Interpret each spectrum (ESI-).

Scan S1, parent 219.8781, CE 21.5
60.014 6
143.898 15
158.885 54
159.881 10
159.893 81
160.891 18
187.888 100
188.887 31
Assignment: Reads as inorganic or metal-containing ion. Estimated probability 0.80. Retention time: 11.9 min.

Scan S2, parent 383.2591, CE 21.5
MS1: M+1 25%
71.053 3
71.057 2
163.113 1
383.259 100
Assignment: C25H35O3-; most likely C25H36O3 as [M-H]-. No structure assigned. Retention time: 11.9 min.

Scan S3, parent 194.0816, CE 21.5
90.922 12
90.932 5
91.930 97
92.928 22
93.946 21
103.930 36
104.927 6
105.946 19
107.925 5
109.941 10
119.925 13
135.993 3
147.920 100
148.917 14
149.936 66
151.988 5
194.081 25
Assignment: Reads as inorganic or metal-containing ion. Estimated probability 0.80. The spectrum may be mixed. Retention time: 11.9 min.

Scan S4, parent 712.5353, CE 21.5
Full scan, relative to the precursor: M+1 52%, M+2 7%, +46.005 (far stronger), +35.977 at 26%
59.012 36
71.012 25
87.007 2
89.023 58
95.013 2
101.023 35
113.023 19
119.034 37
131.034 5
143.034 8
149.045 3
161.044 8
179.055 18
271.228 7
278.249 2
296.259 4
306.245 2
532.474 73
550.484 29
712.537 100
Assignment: Assigned ions: 550.484 C34H64NO4-, 532.474 C34H62NO3-, 296.259 C18H34NO2-, 271.228 C16H31O3-, 179.055 C6H11O6-, 149.045 C5H9O5-. Ion formula C40H74NO9-; adduct and structure open. Retention time: 11.9 min.

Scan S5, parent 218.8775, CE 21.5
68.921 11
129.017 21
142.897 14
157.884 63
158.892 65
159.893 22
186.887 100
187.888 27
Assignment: Reads as inorganic or metal-containing ion. Estimated probability 0.80. Retention time: 11.9 min.

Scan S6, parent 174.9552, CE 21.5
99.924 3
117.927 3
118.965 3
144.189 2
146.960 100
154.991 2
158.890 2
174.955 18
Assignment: Reads as inorganic or metal-containing ion. This scan alone may not settle the call. Estimated probability 0.78. Retention time: 11.9 min.

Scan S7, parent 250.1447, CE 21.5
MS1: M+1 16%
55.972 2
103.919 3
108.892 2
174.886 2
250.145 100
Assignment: Reads as inorganic or metal-containing ion. This scan alone may not settle the call. Estimated probability 0.78. Retention time: 11.9 min.

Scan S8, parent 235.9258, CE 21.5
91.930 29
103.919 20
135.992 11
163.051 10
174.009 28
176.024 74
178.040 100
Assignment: Reads as inorganic or metal-containing ion. This scan alone may not settle the call. Estimated probability 0.78. The spectrum may be mixed. Retention time: 11.9 min.

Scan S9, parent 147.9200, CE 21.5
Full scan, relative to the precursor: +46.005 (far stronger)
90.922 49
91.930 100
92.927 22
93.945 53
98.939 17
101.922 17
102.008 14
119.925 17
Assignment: Reads as inorganic or metal-containing ion. Estimated probability 0.80. Retention time: 11.9 min.

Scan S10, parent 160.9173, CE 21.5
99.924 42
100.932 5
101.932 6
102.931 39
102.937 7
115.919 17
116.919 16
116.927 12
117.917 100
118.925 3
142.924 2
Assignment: Reads as inorganic or metal-containing ion. Estimated probability 0.80. The spectrum may be mixed. Retention time: 11.9 min.

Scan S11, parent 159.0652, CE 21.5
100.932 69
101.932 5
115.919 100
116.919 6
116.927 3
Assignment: Reads as inorganic or metal-containing ion. Estimated probability 0.80. The spectrum may be mixed. Retention time: 11.9 min.

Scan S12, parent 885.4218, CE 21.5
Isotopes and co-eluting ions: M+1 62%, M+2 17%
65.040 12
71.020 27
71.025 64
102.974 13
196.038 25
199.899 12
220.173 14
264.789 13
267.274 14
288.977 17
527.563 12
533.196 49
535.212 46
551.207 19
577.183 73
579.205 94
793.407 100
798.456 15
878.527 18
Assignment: Unknown. Retention time: 11.9 min.

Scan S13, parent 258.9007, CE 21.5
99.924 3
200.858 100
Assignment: Reads as inorganic or metal-containing ion. Estimated probability 0.65. Retention time: 11.9 min.

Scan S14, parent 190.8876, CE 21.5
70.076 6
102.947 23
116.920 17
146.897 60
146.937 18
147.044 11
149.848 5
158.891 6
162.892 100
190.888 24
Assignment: Reads as inorganic or metal-containing ion. Estimated probability 0.80. Retention time: 11.9 min.

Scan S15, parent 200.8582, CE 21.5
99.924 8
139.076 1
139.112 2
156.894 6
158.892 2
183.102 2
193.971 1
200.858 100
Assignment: Reads as inorganic or metal-containing ion. Estimated probability 0.80. Retention time: 11.9 min.

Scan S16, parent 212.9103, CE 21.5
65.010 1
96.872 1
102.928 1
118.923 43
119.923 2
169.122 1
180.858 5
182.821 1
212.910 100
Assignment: Reads as inorganic or metal-containing ion. Estimated probability 0.80. Retention time: 11.9 min.

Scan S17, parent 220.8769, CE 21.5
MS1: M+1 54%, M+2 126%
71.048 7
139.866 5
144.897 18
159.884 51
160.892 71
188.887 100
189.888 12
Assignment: Reads as inorganic or metal-containing ion. Estimated probability 0.80. Retention time: 11.9 min.

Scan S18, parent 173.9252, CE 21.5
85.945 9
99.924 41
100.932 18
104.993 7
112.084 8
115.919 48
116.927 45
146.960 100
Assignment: Reads as inorganic or metal-containing ion. Estimated probability 0.80. Retention time: 11.9 min.

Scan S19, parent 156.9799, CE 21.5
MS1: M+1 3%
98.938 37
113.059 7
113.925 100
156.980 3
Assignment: Reads as inorganic or metal-containing ion. Estimated probability 0.80. Retention time: 11.9 min.

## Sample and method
Organism or sample type: Solanum lycopersicum
Mass spectrometer: Thermo Q Exactive Plus Orbitrap
Sample: strain: Moneymaker; treatment: hypoxia (48 h waterlogging); material: roots; extract: isopropanol/chloroform/methanol lipid extraction; method: C30 reversed phase, negative mode
Dataset: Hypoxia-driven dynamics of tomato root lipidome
